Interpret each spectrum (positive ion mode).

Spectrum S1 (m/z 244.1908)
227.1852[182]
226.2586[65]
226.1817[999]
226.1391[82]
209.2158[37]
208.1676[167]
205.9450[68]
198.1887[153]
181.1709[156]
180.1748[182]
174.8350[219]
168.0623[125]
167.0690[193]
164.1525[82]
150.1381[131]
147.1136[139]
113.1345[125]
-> Ion formula C13H26NO3+; adduct and structure open. Elutes at 0.8 min.

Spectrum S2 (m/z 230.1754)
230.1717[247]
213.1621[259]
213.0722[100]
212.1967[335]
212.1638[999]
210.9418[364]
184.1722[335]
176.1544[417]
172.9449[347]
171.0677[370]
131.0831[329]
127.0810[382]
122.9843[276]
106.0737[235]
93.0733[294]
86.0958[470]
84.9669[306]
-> C12H24NO3+; most likely C12H23NO3 as [M+H]+. No structure assigned. Some main peaks are unassigned, so the spectrum may be mixed. Elutes at 0.8 min.

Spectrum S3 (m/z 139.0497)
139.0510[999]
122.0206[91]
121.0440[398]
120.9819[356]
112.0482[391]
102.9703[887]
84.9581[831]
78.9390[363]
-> Ion formula probably C6H7N2O2+. Some main peaks are unassigned, so the spectrum may be mixed. Elutes at 0.8 min.

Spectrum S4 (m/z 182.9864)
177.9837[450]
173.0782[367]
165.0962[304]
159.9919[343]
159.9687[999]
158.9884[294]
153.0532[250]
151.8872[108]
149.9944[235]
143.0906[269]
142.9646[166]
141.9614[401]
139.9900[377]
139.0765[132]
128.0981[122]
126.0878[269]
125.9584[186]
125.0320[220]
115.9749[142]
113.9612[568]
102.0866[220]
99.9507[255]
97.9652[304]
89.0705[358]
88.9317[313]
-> Likely inorganic or metal-containing ion. This scan alone may not settle the call. Elutes at 1.0 min.

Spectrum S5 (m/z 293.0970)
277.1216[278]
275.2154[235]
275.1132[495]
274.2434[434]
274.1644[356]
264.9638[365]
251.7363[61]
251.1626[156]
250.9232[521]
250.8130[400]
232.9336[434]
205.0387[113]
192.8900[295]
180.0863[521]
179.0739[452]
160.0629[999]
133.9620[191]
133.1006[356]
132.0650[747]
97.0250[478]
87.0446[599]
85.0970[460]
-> Fragments with one fitting formula: 132.0650 C5H10NO3+, 87.0446 C4H7O2+. Elutes at 1.1 min.

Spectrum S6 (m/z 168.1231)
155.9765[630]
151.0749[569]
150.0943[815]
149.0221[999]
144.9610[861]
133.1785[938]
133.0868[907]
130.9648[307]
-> Ion formula probably C6H18NO4+. Another ion of the same compound would help confirm this. Some main peaks are unassigned, so the spectrum may be mixed. Elutes at 1.2 min.

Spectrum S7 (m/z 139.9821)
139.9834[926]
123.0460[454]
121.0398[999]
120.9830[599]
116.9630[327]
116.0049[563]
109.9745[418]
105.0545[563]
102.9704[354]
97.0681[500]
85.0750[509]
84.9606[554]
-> Likely inorganic or metal-containing ion. This scan alone may not settle the call. Elutes at 1.2 min.

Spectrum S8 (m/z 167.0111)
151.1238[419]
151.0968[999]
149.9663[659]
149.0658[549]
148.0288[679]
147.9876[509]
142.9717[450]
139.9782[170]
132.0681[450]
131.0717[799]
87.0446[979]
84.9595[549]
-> Precursor loses HPO3 to 87.0446. Fragments with one fitting formula: 87.0446 C4H7O2+. Elutes at 1.3 min.

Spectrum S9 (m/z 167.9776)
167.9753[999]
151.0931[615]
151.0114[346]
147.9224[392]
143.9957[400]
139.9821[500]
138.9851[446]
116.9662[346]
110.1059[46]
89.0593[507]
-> Precursor loses CO to 139.9821. Elutes at 1.6 min.

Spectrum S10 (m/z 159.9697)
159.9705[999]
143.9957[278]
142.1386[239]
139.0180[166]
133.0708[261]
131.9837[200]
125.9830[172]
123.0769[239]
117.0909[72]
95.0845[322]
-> Ion formula probably C4H2NO4S+. This scan alone may not settle the call. Some main peaks are unassigned, so the spectrum may be mixed. Elutes at 1.6 min.

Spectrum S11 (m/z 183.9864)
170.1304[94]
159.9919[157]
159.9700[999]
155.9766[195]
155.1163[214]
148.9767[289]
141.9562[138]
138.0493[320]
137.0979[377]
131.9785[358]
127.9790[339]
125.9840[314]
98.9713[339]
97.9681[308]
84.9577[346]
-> Likely inorganic or metal-containing ion. This scan alone may not settle the call. Elutes at 1.7 min.

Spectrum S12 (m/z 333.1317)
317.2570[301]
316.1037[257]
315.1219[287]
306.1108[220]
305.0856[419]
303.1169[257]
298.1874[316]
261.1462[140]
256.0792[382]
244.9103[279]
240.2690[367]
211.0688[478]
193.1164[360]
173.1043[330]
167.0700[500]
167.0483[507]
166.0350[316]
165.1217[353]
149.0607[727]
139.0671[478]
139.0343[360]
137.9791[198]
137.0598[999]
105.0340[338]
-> Ion formula probably C18H21O6+. This scan alone may not settle the call. Elutes at 2.2 min.

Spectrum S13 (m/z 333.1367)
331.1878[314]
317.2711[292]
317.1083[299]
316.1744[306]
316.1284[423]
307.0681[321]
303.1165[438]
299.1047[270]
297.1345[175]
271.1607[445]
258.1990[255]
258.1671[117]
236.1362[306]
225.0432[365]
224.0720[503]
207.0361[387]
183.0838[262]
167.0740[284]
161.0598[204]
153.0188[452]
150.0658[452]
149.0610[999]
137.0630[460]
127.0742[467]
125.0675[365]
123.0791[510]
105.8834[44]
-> Ion formula probably C18H21O6+. This scan alone may not settle the call. Some main peaks are unassigned, so the spectrum may be mixed. Elutes at 2.3 min.

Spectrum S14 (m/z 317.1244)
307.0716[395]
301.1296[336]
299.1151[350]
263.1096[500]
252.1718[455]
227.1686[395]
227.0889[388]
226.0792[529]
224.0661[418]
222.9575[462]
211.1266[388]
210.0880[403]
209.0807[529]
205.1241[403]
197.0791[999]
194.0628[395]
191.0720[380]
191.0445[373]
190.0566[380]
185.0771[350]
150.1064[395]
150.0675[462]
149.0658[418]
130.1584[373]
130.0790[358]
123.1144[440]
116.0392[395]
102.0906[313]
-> Ion formula probably C14H21O8+. This scan alone may not settle the call. Some main peaks are unassigned, so the spectrum may be mixed. Elutes at 2.3 min.

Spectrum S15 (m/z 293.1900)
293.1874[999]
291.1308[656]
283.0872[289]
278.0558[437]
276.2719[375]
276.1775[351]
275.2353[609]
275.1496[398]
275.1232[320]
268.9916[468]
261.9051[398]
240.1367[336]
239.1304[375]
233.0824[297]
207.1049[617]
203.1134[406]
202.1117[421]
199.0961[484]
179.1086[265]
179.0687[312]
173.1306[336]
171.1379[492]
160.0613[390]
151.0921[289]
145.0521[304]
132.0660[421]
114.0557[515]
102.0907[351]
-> No confident match or formula. Elutes at 2.4 min.

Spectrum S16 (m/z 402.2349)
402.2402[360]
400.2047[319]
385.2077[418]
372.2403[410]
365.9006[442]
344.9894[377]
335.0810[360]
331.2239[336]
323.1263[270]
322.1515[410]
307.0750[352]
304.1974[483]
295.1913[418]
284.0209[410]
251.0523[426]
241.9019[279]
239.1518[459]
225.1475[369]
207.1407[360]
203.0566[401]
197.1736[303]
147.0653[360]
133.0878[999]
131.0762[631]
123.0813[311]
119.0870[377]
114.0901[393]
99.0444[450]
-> Precursor loses NH3 to 385.2077. Fragments with one fitting formula: 123.0813 C8H11O+. Elutes at 2.5 min.

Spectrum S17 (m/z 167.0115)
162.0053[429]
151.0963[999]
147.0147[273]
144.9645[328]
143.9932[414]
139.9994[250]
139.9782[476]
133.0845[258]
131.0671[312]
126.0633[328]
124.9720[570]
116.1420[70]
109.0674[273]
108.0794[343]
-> Precursor loses HCN to 139.9994. Elutes at 2.5 min.

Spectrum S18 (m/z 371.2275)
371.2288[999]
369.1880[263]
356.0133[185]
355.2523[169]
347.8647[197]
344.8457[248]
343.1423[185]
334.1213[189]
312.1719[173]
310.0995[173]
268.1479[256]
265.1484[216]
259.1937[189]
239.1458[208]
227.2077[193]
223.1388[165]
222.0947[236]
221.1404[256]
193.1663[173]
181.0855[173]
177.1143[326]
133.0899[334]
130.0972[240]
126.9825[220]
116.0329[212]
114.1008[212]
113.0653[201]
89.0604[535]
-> Ion formula C16H35O9+; adduct and structure open. This scan alone may not settle the call. Some main peaks are unassigned, so the spectrum may be mixed. Elutes at 2.5 min.

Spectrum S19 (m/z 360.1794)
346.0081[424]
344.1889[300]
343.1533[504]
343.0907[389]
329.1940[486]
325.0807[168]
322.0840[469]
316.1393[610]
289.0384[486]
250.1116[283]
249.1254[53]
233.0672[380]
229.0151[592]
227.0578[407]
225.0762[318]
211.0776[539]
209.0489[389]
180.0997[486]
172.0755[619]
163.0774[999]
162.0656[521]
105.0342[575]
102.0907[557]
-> Ion formula probably C20H26NO5+. This scan alone may not settle the call. Some main peaks are unassigned, so the spectrum may be mixed. Elutes at 2.6 min.

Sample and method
Species: Homo sapiens
MS platform: maXis
Study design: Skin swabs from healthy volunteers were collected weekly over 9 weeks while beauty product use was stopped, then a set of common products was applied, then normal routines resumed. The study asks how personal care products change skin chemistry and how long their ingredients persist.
Treatment: common beauty products applied
Clinical group: healthy
Method: C18 positive ESI, maXis Q-TOF
Material: skin swab, Arm
Time: week 6.5
Data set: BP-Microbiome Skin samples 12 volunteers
